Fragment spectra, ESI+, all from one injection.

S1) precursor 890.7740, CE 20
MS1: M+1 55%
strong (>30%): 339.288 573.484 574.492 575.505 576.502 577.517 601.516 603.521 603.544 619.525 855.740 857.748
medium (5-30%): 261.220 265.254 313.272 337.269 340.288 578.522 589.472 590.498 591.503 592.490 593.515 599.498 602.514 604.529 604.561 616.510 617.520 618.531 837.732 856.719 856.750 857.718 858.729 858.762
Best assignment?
Tentative composition C55H104NO7+. Elutes at 429 s.
Assigned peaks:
m/z 261.220 C18H29O+
m/z 265.254 C18H33O+
m/z 313.272 C19H37O3+
m/z 339.288 C21H39O3+
m/z 573.484 C37H65O4+
m/z 574.492 C37H66O4+•
m/z 575.505 C37H67O4+
m/z 576.502 C36H66NO4+
m/z 577.517 C37H69O4+
m/z 590.498 C33H68NO7+
m/z 593.515 C37H69O5+
m/z 601.516 C39H69O4+
m/z 602.514 C38H68NO4+
m/z 603.521 C35H71O7+
m/z 604.529 C38H70NO4+
m/z 616.510 C39H68O5+•
m/z 618.531 C35H72NO7+
m/z 837.732 C55H97O5+ (loss of 2 H2O + NH3)
m/z 855.740 C55H99O6+ (loss of H2O + NH3)
m/z 856.750 C55H100O6+•
m/z 857.748 C54H99NO6+•
m/z 858.729 C54H98O7+•

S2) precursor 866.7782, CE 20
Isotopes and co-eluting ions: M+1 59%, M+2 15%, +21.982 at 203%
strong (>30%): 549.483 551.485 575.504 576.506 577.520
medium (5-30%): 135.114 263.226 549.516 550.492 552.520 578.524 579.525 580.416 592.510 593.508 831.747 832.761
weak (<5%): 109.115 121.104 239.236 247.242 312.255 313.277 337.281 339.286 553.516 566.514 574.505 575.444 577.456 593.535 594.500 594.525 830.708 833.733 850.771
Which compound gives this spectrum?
The ion is C53H104NO7+. This scan alone may not settle the call. Elutes at 432 s.

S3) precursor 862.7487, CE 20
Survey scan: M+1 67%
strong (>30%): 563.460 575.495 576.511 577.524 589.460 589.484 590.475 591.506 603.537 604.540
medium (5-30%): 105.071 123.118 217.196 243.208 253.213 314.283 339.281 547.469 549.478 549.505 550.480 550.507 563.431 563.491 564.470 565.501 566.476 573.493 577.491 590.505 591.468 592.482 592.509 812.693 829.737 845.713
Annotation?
Tentative composition C53H100NO7+. Elutes at 432 s.
Assigned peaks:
m/z 105.071 C8H9+
m/z 217.196 C16H25+
m/z 314.283 C22H36N+
m/z 547.469 C35H63O4+
m/z 549.478 C34H63NO4+•
m/z 563.431 C34H59O6+
m/z 566.476 C34H64NO5+
m/z 576.511 C37H68O4+•
m/z 589.484 C37H65O5+
m/z 590.475 C36H64NO5+
m/z 603.537 C39H71O4+
m/z 604.540 C39H72O4+•
m/z 812.693 C52H92O6+•

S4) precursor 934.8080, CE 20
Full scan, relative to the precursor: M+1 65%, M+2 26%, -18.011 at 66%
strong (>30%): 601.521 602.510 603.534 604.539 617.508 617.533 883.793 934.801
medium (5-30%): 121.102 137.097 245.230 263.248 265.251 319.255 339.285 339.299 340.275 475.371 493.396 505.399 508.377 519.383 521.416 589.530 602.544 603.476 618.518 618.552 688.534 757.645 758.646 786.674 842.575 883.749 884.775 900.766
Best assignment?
The ion is C57H108NO8+. This scan alone may not settle the call. Elutes at 434 s.
Assigned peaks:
m/z 137.097 C9H13O+
m/z 265.251 C18H33O+
m/z 508.377 C33H50NO3+
m/z 601.521 C39H69O4+
m/z 603.534 C39H71O4+
m/z 604.539 C39H72O4+•
m/z 617.533 C36H73O7+
m/z 618.518 C39H70O5+•
m/z 758.646 C44H88NO8+
m/z 884.775 C56H102NO6+ (loss of CH6O2)
m/z 900.766 C56H102NO7+ (loss of CH6O)
m/z 934.801 precursor

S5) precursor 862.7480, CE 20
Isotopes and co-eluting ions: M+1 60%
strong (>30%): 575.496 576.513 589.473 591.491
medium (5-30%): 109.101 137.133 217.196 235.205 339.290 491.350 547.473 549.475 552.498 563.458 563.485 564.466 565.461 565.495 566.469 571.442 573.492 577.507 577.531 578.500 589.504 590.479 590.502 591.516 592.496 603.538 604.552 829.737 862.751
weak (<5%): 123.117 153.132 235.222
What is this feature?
Tentative composition C53H100NO7+. Elutes at 430 s.
Assigned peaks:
m/z 109.101 C8H13+
m/z 137.133 C10H17+
m/z 217.196 C16H25+
m/z 235.205 C16H27O+
m/z 339.290 C21H39O3+
m/z 547.473 C35H63O4+
m/z 549.475 C31H65O7+
m/z 552.498 C34H66NO4+
m/z 563.458 C34H61NO5+•
m/z 563.485 C32H67O7+
m/z 576.513 C37H68O4+•
m/z 578.500 C32H68NO7+
m/z 589.473 C36H63NO5+•
m/z 589.504 C34H69O7+
m/z 590.479 C36H64NO5+
m/z 590.502 C33H68NO7+
m/z 591.516 C34H71O7+
m/z 592.496 C36H66NO5+
m/z 603.538 C39H71O4+
m/z 604.552 C35H74NO6+
m/z 862.751 precursor

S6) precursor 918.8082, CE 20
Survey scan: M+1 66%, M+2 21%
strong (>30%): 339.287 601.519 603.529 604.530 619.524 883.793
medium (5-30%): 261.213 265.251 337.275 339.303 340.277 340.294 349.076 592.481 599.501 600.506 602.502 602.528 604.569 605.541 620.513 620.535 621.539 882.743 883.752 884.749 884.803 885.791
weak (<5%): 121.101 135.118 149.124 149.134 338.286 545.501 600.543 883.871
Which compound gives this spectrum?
The ion is C57H108NO7+. Elutes at 432 s.

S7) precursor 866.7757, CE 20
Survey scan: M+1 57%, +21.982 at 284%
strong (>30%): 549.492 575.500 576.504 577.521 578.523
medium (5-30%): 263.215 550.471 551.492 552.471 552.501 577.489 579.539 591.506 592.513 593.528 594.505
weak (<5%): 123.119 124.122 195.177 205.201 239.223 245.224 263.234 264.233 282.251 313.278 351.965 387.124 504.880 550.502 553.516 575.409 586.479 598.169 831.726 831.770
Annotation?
The ion is C53H104NO7+. This scan alone may not settle the call. Elutes at 433 s.

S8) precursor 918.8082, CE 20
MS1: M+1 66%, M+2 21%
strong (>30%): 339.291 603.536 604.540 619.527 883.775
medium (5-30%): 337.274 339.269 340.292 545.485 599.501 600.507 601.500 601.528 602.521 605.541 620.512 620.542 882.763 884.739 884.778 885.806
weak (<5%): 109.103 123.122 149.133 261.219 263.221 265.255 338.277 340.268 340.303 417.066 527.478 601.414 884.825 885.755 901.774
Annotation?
Tentative composition C57H108NO7+. Elutes at 431 s.
Assigned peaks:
m/z 337.274 C21H37O3+
m/z 339.269 C24H35O+
m/z 339.291 C21H39O3+
m/z 603.536 C39H71O4+
m/z 619.527 C39H71O5+
m/z 620.542 C39H72O5+•
m/z 882.763 C57H102O6+•
m/z 883.775 C57H103O6+ (loss of H2O + NH3)

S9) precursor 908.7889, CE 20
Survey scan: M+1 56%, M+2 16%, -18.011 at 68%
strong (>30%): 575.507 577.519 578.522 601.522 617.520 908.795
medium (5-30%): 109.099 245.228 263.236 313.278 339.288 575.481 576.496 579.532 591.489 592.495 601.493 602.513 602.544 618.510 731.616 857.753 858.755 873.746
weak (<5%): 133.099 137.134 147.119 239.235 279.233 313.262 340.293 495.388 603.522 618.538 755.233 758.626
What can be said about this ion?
Tentative composition C55H106NO8+. This scan alone may not settle the call. Elutes at 431 s.
Assigned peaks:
m/z 137.134 C10H17+
m/z 245.228 C18H29+
m/z 263.236 C18H31O+
m/z 279.233 C18H31O2+
m/z 339.288 C21H39O3+
m/z 495.388 C26H55O8+
m/z 577.519 C37H69O4+
m/z 579.532 C37H71O4+
m/z 591.489 C36H65NO5+•
m/z 603.522 C35H71O7+
m/z 858.755 C54H100NO6+ (loss of CH6O2)
m/z 908.795 precursor

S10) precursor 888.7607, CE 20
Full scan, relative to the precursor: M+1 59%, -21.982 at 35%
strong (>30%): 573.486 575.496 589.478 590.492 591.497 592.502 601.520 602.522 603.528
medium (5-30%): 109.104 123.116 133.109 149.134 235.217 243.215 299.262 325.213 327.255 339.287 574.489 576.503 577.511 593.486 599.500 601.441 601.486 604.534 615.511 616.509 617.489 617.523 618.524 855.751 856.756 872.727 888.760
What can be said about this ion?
Tentative composition C55H102NO7+. This scan alone may not settle the call. Elutes at 433 s.

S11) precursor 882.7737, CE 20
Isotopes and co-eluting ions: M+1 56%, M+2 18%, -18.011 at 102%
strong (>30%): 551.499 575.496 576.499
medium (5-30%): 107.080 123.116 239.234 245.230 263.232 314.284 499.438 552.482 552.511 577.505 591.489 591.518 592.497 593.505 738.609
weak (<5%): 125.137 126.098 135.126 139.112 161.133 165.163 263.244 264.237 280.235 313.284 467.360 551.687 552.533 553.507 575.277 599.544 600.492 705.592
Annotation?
Low-mass fragments fit 107.080 C3H11N2O2+. Elutes at 430 s.

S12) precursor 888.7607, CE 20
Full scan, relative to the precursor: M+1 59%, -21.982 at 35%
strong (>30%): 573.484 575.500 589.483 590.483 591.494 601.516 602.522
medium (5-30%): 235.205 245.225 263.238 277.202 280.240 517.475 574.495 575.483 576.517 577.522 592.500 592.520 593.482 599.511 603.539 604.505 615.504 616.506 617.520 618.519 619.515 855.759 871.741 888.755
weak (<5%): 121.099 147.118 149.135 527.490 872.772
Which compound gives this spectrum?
Tentative composition C55H102NO7+. Elutes at 434 s.
Assigned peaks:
m/z 147.118 C11H15+
m/z 235.205 C16H27O+
m/z 245.225 C18H29+
m/z 263.238 C18H31O+
m/z 277.202 C14H29O5+
m/z 573.484 C37H65O4+
m/z 576.517 C33H70NO6+
m/z 577.522 C37H69O4+
m/z 589.483 C37H65O5+
m/z 601.516 C39H69O4+
m/z 619.515 C38H69NO5+•
m/z 871.741 C55H99O7+ (loss of NH3)
m/z 888.755 precursor

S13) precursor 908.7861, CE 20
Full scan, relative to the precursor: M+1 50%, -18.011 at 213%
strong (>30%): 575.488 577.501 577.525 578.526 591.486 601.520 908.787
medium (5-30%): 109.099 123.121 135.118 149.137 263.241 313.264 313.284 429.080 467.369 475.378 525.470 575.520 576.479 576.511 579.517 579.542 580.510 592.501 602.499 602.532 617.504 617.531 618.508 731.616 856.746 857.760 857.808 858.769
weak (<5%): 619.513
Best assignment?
Tentative composition C55H106NO8+. Elutes at 430 s.

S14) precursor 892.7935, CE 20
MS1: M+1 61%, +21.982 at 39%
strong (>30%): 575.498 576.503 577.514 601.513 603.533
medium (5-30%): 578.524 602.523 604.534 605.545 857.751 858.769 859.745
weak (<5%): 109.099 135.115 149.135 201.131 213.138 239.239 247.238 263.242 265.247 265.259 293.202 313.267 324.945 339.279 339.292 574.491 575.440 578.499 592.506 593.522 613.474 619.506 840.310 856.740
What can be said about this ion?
The ion is C55H106NO7+. This scan alone may not settle the call. Elutes at 433 s.

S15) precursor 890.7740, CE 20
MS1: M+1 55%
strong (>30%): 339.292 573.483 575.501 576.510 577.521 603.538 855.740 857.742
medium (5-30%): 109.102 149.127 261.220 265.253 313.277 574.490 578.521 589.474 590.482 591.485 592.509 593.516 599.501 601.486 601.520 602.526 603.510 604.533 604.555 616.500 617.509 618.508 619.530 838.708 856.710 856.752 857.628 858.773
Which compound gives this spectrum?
Tentative composition C55H102NO7+. Likely class: Glycerolipids. What was isolated is the M+2 isotope of that ion. Elutes at 430 s.

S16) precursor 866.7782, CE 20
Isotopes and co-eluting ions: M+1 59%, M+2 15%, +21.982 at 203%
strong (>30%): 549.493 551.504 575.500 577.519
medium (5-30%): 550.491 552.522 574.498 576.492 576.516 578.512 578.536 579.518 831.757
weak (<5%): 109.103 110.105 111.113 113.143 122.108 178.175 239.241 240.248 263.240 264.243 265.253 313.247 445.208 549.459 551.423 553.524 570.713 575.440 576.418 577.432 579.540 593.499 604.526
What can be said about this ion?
The ion is C53H104NO7+. Likely class: Glycerolipids. Elutes at 431 s.
Assigned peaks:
m/z 551.504 C35H67O4+
m/z 576.516 C33H70NO6+
m/z 577.519 C37H69O4+
m/z 578.512 C36H68NO4+

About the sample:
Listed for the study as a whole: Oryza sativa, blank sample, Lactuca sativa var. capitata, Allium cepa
Mass spectrometer: Waters Xevo G2 Q-Tof
Sample: tissue: fruit storage parenchyma(fruit flesh); organism: Persea americana
Data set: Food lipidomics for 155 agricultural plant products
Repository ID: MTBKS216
